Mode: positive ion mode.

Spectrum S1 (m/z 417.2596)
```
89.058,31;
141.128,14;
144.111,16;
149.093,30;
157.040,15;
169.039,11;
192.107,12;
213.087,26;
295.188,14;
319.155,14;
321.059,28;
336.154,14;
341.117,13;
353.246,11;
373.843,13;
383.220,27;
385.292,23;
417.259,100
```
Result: Formula: undetermined. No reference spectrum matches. Retention 2.4 min.

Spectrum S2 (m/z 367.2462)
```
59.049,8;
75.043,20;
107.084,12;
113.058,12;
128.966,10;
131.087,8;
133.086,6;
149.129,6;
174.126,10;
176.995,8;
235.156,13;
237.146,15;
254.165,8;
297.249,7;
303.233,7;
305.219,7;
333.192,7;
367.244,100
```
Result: By mass alone: 174.126 C12H16N+, 133.086 C6H13O3+, 107.084 C8H11+, 59.049 C3H7O+. Often a marker: 133.086 (polyethylene glycol unit); isomers are possible. Formula: undetermined. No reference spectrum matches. Retention 2.5 min.

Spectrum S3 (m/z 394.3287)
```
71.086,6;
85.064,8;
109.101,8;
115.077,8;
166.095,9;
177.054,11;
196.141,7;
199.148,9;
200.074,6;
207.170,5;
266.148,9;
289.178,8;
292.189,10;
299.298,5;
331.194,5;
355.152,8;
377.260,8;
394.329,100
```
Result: By mass alone: 109.101 C8H13+, 71.086 C5H11+. Formula: undetermined. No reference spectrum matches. Retention 3.2 min.

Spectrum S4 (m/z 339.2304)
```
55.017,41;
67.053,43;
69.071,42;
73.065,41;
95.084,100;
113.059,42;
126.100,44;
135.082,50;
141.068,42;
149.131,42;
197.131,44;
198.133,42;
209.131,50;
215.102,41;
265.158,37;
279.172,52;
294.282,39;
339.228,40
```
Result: By mass alone: 149.131 C11H17+, 95.084 C7H11+, 73.065 C4H9O+, 67.053 C5H7+, 55.017 C3H3O+. Tentative formulas, best first: C23H31O2+ 0.18. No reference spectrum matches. Retention 3.2 min.

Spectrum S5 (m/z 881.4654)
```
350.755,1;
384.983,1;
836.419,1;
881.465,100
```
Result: Tentative composition C47H70NaO14+. A better scan would help confirm this. Retention 2.6 min.

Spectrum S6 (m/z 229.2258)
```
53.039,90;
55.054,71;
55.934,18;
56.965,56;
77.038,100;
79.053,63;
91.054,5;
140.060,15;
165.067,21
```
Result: By mass alone: 55.054 C4H7+. Formula: undetermined. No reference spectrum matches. Retention 2.5 min.

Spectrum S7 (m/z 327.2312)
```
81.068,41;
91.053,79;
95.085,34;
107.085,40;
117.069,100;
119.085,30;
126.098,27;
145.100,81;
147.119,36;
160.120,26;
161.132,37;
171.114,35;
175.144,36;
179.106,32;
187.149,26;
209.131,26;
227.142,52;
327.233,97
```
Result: Tentative composition C22H31O2+. Confidence 0.57. Retention 3.3 min.
Fragment ions: 91.053 = C7H7+; 95.085 = C7H11+; 107.085 = C8H11+; 117.069 = C9H9+; 119.085 = C9H11+; 145.100 = C11H13+; 161.132 = C12H17+; 179.106 = C11H15O2+; 209.131 = C16H17+; 227.142 = C16H19O+; 327.233 = precursor

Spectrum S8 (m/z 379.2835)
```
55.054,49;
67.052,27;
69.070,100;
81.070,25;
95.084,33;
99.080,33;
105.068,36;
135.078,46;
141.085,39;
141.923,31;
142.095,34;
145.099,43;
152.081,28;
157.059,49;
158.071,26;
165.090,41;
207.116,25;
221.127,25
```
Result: Tentative composition C23H39O4+. Some main peaks are unassigned, so the spectrum may be mixed. Retention 3.6 min.

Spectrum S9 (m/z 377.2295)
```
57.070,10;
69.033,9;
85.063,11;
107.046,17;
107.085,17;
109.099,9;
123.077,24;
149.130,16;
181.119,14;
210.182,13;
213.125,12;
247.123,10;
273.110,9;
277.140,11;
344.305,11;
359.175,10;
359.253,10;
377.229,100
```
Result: Tentative composition C20H34NaO5+. Retention 3.5 min.

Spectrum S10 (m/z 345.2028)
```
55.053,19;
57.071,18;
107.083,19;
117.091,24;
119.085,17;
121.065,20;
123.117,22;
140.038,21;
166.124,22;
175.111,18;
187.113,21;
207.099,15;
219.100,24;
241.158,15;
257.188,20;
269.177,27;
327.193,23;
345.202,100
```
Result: Tentative composition C19H30NaO4+. A better scan would help confirm this. Retention 3.1 min.

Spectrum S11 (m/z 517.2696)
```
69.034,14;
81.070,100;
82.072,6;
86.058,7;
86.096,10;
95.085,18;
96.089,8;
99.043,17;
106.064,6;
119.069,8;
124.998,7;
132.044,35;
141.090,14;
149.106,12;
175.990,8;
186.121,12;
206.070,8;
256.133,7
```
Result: By mass alone: 149.106 C9H13N2+, 119.069 C5H11O3+, 95.085 C7H11+, 86.096 C5H12N+, 81.070 C6H9+. Formula: undetermined. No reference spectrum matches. Retention 3.3 min.

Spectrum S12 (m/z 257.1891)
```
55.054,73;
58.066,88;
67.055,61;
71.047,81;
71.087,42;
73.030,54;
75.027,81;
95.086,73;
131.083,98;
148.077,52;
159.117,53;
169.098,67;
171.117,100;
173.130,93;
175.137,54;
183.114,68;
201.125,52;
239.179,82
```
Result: [M+H-H2O]+ of C18H26O2; best candidate, uncertain: Nandrolone, CC12CCC3C4CCC(=O)C=C4CCC3C1CCC2O. Some main peaks are unassigned, so the spectrum may be mixed. Retention 3.9 min.

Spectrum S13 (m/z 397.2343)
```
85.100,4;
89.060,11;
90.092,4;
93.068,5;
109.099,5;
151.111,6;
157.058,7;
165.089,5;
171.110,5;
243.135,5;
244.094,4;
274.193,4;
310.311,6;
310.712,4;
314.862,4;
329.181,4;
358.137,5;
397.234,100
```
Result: By mass alone: 151.111 C10H15O+, 89.060 C4H9O2+. Often a marker: 89.060 (polyethylene glycol unit); isomers are possible. Formula: undetermined. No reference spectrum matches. Retention 3.2 min.

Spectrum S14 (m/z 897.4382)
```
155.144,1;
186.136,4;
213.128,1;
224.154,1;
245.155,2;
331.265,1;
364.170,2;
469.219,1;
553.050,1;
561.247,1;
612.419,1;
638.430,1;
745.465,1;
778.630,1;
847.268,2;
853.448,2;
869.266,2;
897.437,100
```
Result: Ion formula C47H70KO14+; adduct and structure open. This ion alone may not settle the call. Retention 2.7 min.

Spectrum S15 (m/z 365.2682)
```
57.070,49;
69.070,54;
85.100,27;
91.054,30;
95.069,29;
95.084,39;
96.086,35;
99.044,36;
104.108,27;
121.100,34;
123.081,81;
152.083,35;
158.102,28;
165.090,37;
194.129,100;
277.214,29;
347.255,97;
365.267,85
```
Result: Tentative composition C22H37O4+. Confidence 0.81. Retention 3.4 min.
Fragment ions: 57.070 = C4H9+; 69.070 = C5H9+; 91.054 = C7H7+; 99.044 = C5H7O2+; 121.100 = C9H13+; 123.081 = C8H11O+; 152.083 = C9H12O2+•; 165.090 = C10H13O2+; 194.129 = C12H18O2+•; 277.214 = C18H29O2+; 347.255 = C22H35O3+; 365.267 = precursor

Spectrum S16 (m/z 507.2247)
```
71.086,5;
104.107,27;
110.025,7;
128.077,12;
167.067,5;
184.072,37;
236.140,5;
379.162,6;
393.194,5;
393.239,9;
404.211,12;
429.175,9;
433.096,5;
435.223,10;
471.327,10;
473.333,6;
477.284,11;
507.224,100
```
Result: Precursor loses C6H6 to 429.175. By mass alone: 104.107 C5H14NO+, 71.086 C5H11+. Often a marker: 104.107 (choline); isomers are possible. Formula: undetermined. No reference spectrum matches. Retention 3.1 min.

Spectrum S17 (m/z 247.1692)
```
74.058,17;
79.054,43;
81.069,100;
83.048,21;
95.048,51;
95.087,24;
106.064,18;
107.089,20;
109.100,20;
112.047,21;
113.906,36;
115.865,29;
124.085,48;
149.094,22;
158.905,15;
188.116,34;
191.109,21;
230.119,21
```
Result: Tentative composition C16H23O2+. Some main peaks are unassigned, so the spectrum may be mixed. Retention 2.5 min.

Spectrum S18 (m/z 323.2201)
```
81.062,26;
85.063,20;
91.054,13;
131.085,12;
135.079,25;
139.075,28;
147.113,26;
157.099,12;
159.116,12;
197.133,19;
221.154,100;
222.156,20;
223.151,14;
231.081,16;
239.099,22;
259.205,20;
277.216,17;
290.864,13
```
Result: Tentative composition C19H31O4+. A better scan would help confirm this. Some main peaks are unassigned, so the spectrum may be mixed. Retention 3.2 min.

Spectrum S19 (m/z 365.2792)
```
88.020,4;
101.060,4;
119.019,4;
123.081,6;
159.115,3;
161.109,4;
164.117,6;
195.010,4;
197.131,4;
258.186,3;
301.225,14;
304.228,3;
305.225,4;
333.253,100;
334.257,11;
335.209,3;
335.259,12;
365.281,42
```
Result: Tentative composition C21H37N2O3+. Confidence 0.57. Retention 2.4 min.
Fragment ions: 101.060 = C5H9O2+; 123.081 = C8H11O+; 301.225 = C19H29N2O+; 333.253 = C20H33N2O2+; 365.281 = precursor

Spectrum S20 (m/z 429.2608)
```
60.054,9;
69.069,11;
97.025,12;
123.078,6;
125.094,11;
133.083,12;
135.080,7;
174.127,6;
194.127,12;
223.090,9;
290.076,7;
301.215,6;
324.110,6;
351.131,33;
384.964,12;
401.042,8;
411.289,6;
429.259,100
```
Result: By mass alone: 174.127 C12H16N+, 69.069 C5H9+. Formula: undetermined. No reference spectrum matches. Retention 3.2 min.

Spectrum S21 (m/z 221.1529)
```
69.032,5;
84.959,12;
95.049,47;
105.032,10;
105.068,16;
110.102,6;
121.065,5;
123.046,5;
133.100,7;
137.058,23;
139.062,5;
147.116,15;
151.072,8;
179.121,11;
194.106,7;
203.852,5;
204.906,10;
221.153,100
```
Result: Tentative composition C14H21O2+. Confidence 0.77. Retention 3.1 min.
Fragment ions: 69.032 = C4H5O+; 95.049 = C6H7O+; 121.065 = C8H9O+; 133.100 = C10H13+; 137.058 = C8H9O2+; 147.116 = C11H15+; 221.153 = precursor

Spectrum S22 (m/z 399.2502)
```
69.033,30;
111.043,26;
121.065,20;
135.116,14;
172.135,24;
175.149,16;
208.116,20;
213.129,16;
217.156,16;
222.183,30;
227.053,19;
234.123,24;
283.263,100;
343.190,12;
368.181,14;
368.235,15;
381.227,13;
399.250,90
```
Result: By mass alone: 135.116 C10H15+, 121.065 C8H9O+, 69.033 C4H5O+. Formula: undetermined. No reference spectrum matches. Retention 2.7 min.

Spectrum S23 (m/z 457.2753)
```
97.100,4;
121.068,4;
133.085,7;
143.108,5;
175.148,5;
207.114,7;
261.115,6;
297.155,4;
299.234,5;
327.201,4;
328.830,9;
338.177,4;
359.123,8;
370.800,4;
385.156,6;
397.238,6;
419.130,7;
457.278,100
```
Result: Tentative composition C22H42NaO8+. A better scan would help confirm this. Retention 3.2 min.

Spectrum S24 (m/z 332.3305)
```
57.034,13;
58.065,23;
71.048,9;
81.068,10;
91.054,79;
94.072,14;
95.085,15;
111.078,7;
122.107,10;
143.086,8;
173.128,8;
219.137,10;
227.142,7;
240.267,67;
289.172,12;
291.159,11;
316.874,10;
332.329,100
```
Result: Tentatively Benzyl-dimethyl-tetradecylammonium, CCCCCCCCCCCCCC[N+](C)(C)Cc1ccccc1 or a related isomer (C23H42N, [M]+). Class: Benzene and substituted derivatives. Confidence 0.60. Retention 3.3 min.
Fragment ions: 58.065 = C3H8N+; 91.054 = C7H7+; 95.085 = C7H11+; 240.267 = C16H34N+; 332.329 = precursor
Chance of each structure for C23H42N [M]+: Benzyl-dimethyl-tetradecylammonium, CCCCCCCCCCCCCC[N+](C)(C)Cc1ccccc1 0.60; none of these 0.40

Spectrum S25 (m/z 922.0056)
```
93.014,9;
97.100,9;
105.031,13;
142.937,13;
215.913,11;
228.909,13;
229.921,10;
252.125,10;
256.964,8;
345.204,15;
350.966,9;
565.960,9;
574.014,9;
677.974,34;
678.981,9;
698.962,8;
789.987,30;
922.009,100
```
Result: By mass alone: 97.100 C7H13+. Formula: undetermined. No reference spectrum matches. Retention 2.4 min.

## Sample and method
Sample origin: Tunicata
Acquired on: 6545 Q-TOF LC/MS
Preparation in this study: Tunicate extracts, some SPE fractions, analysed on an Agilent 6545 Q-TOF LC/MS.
Material: tunicate
Method: Agilent 6545 Q-TOF LC/MS
Data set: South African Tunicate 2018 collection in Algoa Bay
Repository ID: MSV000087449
